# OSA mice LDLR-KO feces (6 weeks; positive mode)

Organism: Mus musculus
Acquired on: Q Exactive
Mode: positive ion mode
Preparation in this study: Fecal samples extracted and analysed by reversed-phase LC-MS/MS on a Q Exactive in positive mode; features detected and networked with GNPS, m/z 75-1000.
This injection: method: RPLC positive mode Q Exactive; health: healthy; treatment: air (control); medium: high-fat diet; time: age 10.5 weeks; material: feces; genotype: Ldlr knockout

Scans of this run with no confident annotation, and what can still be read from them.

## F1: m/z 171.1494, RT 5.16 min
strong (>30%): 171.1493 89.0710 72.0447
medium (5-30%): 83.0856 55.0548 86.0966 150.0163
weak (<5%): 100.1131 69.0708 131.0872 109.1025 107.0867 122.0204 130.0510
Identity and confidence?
Ion C9H19N2O+, likely [M+H]+ of C9H18N2O; structure open. Confidence 0.87.
Peak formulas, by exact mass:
  171.1493 C9H19N2O+ (precursor)
  100.1131 C6H14N+
  89.0710 C3H9N2O+
  86.0966 C5H12N+
  83.0856 C6H11+
  72.0447 C3H6NO+
  69.0708 C5H9+
  55.0548 C4H7+
Chance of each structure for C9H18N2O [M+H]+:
  3-Cyclohexyl-1,1-dimethylurea, CN(C)C(=O)NC1CCCCC1: 0.15
  none of these: 0.85

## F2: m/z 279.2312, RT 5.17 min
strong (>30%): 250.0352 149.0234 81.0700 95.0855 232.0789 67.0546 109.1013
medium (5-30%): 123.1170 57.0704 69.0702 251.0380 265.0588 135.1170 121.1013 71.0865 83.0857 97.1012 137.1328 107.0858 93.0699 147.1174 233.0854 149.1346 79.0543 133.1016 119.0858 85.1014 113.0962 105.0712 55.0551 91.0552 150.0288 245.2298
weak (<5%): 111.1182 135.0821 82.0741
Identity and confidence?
Composition C18H31O2+; not identified further. Confidence 0.99.
Peak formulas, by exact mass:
  147.1174 C11H15+
  137.1328 C10H17+
  135.1170 C10H15+
  133.1016 C10H13+
  123.1170 C9H15+
  121.1013 C9H13+
  119.0858 C9H11+
  113.0962 C7H13O+
  109.1013 C8H13+
  107.0858 C8H11+
  97.1012 C7H13+
  95.0855 C7H11+
  93.0699 C7H9+
  91.0552 C7H7+
  85.1014 C6H13+
  83.0857 C6H11+
  81.0700 C6H9+
  79.0543 C6H7+
  71.0865 C5H11+
  69.0702 C5H9+
  67.0546 C5H7+
  57.0704 C4H9+
  55.0551 C4H7+

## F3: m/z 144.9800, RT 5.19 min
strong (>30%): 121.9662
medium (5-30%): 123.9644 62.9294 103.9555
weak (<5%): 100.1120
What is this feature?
Reads as inorganic or metal-containing ion. Confidence 0.80.

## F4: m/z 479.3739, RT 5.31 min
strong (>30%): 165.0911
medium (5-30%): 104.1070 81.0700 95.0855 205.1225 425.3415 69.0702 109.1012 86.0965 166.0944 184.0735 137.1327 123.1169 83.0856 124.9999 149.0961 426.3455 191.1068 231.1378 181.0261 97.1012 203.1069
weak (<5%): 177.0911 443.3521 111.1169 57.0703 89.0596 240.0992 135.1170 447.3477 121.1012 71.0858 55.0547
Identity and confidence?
Losses from the precursor: 3 H2O to 425.3415. Small ions: 137.1327 C10H17+, 123.1169 C9H15+, 109.1012 C8H13+, 104.1070 C5H14NO+, 97.1012 C7H13+, 95.0855 C7H11+, 86.0965 C5H12N+, 83.0856 C6H11+, 81.0700 C6H9+, 69.0702 C5H9+. No confident formula. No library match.

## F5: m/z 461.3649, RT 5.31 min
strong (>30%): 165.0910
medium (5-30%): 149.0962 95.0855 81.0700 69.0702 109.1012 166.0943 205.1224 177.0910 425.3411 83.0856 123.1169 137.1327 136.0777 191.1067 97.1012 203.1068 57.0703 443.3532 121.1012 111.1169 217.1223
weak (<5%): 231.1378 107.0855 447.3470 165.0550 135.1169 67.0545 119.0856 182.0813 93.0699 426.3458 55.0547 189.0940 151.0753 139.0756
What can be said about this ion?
[M+H]+ of C29H48O4; a weak lead is 13'-carboxy-alpha-tocopherol, Cc1c(C)c2c(c(C)c1O)CCC(C)(CCCC(C)CCCC(C)CCCC(C)C(=O)O)O2 or something close to it. Class: Prenol lipids. Confidence 0.52.
Peak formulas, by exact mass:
  447.3470 C28H47O4+
  443.3532 C29H47O3+
  425.3411 C29H45O2+
  231.1378 C15H19O2+
  217.1223 C14H17O2+
  205.1224 C13H17O2+
  203.1068 C13H15O2+
  191.1067 C12H15O2+
  177.0910 C11H13O2+
  165.0910 C10H13O2+
  165.0550 C9H9O3+
  149.0962 C10H13O+
  137.1327 C10H17+
  135.1169 C10H15+
  123.1169 C9H15+
  121.1012 C9H13+
  111.1169 C8H15+
  109.1012 C8H13+
  107.0855 C8H11+
  97.1012 C7H13+
  95.0855 C7H11+
  83.0856 C6H11+
  81.0700 C6H9+
  69.0702 C5H9+
  67.0545 C5H7+
  57.0703 C4H9+
Chance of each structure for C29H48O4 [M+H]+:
  13'-carboxy-alpha-tocopherol, Cc1c(C)c2c(c(C)c1O)CCC(C)(CCCC(C)CCCC(C)CCCC(C)C(=O)O)O2: 0.52
  none of these: 0.48

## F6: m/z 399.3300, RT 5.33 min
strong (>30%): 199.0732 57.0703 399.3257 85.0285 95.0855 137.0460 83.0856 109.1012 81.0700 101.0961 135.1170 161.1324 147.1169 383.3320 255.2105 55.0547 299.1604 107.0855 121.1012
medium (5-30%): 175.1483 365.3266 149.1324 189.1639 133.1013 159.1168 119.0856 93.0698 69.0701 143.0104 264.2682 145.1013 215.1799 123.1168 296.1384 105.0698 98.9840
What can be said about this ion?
Small ions: 161.1324 C12H17+, 159.1168 C12H15+, 149.1324 C11H17+, 147.1169 C11H15+, 145.1013 C11H13+, 135.1170 C10H15+, 133.1013 C10H13+, 123.1168 C9H15+, 121.1012 C9H13+, 119.0856 C9H11+, 109.1012 C8H13+, 107.0855 C8H11+, 105.0698 C8H9+, 95.0855 C7H11+, 93.0698 C7H9+, 85.0285 C4H5O2+, 83.0856 C6H11+, 81.0700 C6H9+, 69.0701 C5H9+, 57.0703 C4H9+, 55.0547 C4H7+. No confident formula. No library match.

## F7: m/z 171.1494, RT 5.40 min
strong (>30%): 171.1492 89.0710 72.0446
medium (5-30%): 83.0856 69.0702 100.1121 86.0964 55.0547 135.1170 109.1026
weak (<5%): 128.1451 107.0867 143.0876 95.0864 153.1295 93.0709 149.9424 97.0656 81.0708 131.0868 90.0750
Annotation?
[M+H]+ of C9H18N2O; best candidate, uncertain: 3-Cyclohexyl-1,1-dimethylurea, CN(C)C(=O)NC1CCCCC1. Confidence 0.59.
Peak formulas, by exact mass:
  171.1492 C9H19N2O+ (precursor)
  107.0867 C8H11+
  100.1121 C6H14N+
  97.0656 C6H9O+
  95.0864 C7H11+
  93.0709 C7H9+
  89.0710 C3H9N2O+
  86.0964 C5H12N+
  83.0856 C6H11+
  81.0708 C6H9+
  72.0446 C3H6NO+
  69.0702 C5H9+
  55.0547 C4H7+
Chance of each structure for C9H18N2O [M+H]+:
  3-Cyclohexyl-1,1-dimethylurea, CN(C)C(=O)NC1CCCCC1: 0.59
  none of these: 0.41

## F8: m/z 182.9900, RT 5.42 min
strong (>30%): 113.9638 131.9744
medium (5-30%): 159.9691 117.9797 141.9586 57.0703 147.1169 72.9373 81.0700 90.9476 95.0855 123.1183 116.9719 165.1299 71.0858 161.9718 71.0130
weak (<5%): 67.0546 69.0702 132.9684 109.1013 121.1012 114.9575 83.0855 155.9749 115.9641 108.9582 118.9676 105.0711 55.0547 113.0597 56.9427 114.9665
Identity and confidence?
Reads as inorganic or metal-containing ion. Confidence 0.80.
